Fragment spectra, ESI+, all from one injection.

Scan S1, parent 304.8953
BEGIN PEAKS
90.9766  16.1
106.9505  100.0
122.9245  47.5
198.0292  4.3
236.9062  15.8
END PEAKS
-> Reads as inorganic or metal-containing ion. Elutes at 0.9 min.

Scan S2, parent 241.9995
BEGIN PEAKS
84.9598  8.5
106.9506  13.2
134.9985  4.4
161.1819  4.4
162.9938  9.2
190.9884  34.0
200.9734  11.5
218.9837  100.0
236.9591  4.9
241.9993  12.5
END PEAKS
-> Reads as inorganic or metal-containing ion. Elutes at 0.9 min.

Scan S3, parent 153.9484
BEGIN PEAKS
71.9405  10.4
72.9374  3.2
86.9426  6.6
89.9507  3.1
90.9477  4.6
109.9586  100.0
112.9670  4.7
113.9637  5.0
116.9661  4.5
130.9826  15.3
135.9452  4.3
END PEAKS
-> Reads as inorganic or metal-containing ion. Elutes at 1.4 min.

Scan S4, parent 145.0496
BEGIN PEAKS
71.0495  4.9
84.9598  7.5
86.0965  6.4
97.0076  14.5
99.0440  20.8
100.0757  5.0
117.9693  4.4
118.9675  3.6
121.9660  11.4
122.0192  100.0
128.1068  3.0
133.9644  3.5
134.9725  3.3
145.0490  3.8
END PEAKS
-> Composition C6H9O4+; not identified further. Much of the strong signal is not assigned to this ion. Elutes at 1.2 min.

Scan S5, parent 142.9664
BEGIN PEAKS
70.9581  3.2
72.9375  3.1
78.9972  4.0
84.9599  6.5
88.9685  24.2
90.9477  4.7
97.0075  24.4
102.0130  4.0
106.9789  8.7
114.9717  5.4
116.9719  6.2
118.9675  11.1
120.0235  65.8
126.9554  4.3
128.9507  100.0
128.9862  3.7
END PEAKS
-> Reads as inorganic or metal-containing ion. Elutes at 1.4 min.

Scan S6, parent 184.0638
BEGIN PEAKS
72.0668  4.6
104.1070  100.0 (C5H14NO+ loss of SO3)
108.8801  5.7
173.2077  5.0
184.0636  44.7 (C5H14NO4S+ (precursor))
END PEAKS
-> Likely formula C5H13NO4S ([M+H]+, ion C5H14NO4S+). Class: Organic sulfuric acids and derivatives. Elutes at 1.2 min.
Chance of each structure for C5H13NO4S [M+H]+: choline sulfate, C[N+](C)(C)CCOS(=O)(=O)[O-]: 37%; other: 63%

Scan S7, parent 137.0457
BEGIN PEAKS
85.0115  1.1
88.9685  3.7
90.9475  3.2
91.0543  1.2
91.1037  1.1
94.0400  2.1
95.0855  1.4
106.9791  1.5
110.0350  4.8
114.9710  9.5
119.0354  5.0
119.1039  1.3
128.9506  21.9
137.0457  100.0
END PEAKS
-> Composition C5H5N4O+; not identified further. Elutes at 1.1 min.

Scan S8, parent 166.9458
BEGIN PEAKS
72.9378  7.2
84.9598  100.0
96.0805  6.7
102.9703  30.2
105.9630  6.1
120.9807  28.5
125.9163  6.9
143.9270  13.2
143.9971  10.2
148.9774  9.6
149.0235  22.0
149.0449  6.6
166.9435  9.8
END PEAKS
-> Reads as inorganic or metal-containing ion. Elutes at 1.2 min.

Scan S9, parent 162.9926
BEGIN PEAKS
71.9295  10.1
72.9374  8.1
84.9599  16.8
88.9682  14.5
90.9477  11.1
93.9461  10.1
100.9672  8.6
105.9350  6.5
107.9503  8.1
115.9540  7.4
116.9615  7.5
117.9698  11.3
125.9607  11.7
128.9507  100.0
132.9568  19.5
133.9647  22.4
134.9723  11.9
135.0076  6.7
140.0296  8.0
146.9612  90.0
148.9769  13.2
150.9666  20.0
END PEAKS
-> Reads as inorganic or metal-containing ion. Elutes at 1.4 min.

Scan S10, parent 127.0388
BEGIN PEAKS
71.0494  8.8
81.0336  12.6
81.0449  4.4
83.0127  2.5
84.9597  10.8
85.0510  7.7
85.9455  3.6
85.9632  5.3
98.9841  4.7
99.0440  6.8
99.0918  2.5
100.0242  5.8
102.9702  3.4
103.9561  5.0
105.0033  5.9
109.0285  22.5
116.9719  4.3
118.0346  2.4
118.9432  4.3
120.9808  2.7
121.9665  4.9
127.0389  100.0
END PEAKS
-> Composition C6H7O3+; not identified further. Elutes at 1.0 min.

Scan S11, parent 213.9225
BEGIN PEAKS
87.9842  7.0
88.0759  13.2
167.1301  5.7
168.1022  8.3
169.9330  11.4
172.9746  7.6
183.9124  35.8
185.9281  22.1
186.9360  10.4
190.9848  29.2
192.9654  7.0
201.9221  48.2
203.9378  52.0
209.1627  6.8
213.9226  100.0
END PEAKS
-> Reads as inorganic or metal-containing ion. Elutes at 1.1 min.

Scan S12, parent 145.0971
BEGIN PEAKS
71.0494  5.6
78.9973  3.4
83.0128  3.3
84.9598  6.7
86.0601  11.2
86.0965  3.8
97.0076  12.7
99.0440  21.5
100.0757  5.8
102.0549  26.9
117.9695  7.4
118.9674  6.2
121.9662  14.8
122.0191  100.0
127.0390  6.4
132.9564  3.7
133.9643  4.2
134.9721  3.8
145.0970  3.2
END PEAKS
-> Tentative composition C6H13N2O2+. Much of the strong signal is not assigned to this ion. Elutes at 1.0 min.

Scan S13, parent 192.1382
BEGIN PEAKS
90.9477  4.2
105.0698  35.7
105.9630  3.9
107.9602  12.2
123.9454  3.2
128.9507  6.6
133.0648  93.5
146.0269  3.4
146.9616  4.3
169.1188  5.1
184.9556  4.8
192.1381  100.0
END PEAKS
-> Candidate ion formulas, none certain: C12H18NO+, score 0.28. Mass differences fit C3H9N to 133.0648. Elutes at 1.3 min.

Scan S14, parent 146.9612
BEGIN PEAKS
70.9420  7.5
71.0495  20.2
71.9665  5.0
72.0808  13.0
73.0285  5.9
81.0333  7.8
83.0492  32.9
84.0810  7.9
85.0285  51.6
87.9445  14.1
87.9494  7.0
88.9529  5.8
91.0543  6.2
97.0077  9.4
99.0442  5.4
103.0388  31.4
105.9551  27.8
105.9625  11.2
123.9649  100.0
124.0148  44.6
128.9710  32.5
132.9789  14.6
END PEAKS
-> No annotation. Elutes at 1.4 min.

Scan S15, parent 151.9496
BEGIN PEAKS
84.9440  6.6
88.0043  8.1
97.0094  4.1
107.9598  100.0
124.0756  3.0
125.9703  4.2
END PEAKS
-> Reads as inorganic or metal-containing ion. Elutes at 1.3 min.

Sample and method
Instrument: Q Exactive
Run details: run type: blank; method: Q Exactive, Scherzo column
Title: Fungal symbiont annotation validation
Accession: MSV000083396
